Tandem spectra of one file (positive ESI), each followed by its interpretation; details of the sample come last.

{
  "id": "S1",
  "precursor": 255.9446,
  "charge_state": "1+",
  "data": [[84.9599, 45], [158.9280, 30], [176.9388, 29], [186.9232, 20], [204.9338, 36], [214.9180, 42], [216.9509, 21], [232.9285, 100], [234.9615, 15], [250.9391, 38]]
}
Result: Reads as inorganic or metal-containing ion. RT = 0.2 min

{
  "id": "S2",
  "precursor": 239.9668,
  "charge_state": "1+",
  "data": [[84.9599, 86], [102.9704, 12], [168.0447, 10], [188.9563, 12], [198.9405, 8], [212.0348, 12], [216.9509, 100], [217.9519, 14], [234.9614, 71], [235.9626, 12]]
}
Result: Reads as inorganic or metal-containing ion. RT = 0.2 min

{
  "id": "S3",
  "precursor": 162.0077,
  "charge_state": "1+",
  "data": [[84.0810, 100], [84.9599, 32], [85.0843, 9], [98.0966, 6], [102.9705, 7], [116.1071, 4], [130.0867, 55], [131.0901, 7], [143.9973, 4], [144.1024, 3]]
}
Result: Probably not a sample metabolite as such: calcium adduct ion, CaC3H8NO4+. RT = 0.2 min

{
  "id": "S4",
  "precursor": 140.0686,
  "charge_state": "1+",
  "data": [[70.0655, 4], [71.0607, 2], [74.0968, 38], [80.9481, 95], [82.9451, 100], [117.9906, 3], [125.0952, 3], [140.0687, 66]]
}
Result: Reads as inorganic or metal-containing ion. This scan alone may not settle the call. RT = 0.2 min

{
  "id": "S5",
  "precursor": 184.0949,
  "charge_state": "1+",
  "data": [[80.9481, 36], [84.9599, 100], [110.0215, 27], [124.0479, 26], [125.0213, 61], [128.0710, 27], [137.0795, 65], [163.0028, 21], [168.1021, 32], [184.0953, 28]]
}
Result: Composition C7H15NNaO3+; not identified further. This ion alone may not settle the call. Some main peaks are unassigned, so the spectrum may be mixed. RT = 0.2 min

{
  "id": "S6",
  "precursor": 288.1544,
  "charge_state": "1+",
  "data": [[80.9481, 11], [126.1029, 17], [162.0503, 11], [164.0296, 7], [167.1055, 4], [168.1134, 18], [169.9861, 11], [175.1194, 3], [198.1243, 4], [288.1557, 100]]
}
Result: Small ions: 168.1134 C8H14N3O+, 126.1029 C6H12N3+. RT = 0.2 min

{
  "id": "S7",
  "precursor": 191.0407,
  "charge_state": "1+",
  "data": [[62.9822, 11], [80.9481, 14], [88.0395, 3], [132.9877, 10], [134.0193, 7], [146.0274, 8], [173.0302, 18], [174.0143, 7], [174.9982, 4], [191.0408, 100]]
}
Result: Losses from the precursor: NH3 to 174.0143, H2O to 173.0302. RT = 0.3 min

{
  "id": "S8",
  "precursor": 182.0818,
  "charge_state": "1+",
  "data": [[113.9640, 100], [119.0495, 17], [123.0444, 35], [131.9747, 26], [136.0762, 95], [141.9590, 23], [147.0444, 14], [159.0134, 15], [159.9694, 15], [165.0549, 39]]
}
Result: Composition C9H12NO3+; not identified further. RT = 0.3 min.
Peak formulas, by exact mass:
- 165.0549 C9H9O3+ loss of NH3
- 147.0444 C9H7O2+ loss of H2O + NH3
- 136.0762 C8H10NO+ loss of CH2O2
- 123.0444 C7H7O2+ loss of C2H5NO
- 119.0495 C8H7O+ loss of CH5NO2

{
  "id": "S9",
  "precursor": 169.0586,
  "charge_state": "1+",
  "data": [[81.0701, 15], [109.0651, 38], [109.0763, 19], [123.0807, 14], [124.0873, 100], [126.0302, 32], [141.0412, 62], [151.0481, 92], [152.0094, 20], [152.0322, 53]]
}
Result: Composition C5H10N2NaO3+; not identified further. RT = 0.3 min

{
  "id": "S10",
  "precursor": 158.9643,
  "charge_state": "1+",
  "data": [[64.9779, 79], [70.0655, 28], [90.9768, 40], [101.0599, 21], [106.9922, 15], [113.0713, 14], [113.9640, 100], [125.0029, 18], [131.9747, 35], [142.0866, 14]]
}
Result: Reads as inorganic or metal-containing ion. This scan alone may not settle the call. RT = 0.3 min

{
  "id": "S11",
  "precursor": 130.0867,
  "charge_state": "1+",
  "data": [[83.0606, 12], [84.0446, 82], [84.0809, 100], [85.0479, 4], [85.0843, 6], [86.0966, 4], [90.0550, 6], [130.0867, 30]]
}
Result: Tentatively Pipecolic acid, O=C(O)C1CCCCN1 (C6H11NO2, [M+H]+). RT = 0.3 min.
Peak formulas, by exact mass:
- 130.0867 precursor
- 90.0550 C3H8NO2+ loss of C3H4
- 84.0809 C5H10N+ loss of CH2O2
- 84.0446 C4H6NO+ loss of C2H6O
Candidates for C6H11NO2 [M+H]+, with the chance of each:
- Pipecolic acid, O=C(O)C1CCCCN1, p=69%
- something else, p=31%

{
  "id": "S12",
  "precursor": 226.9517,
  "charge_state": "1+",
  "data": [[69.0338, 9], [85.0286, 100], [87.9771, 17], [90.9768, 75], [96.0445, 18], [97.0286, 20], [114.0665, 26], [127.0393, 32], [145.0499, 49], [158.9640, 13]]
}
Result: Reads as inorganic or metal-containing ion. This scan alone may not settle the call. RT = 0.3 min

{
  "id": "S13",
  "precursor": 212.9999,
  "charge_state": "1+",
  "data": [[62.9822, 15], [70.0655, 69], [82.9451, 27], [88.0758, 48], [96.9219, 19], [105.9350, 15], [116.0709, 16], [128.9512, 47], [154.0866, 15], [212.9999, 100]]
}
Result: Reads as inorganic or metal-containing ion. This scan alone may not settle the call. RT = 0.3 min

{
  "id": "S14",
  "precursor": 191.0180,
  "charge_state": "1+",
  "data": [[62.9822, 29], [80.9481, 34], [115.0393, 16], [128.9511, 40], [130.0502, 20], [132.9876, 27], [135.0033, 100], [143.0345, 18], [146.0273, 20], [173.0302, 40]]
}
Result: Composition C5H4N4NaO3+; not identified further. This ion alone may not settle the call. RT = 0.3 min

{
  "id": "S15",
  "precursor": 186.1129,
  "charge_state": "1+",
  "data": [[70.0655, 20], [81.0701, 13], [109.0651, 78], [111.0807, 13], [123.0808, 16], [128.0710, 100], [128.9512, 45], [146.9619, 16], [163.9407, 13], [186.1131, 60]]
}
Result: Tentative composition C9H16NO3+. RT = 0.3 min.
Peak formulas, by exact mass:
- 186.1131 precursor
- 128.0710 C6H10NO2+ loss of C3H6O
- 123.0808 C8H11O+ loss of CH5NO2
- 111.0807 C7H11O+ loss of C2H5NO2
- 109.0651 C7H9O+ loss of C2H7NO2
- 81.0701 C6H9+
- 70.0655 C4H8N+
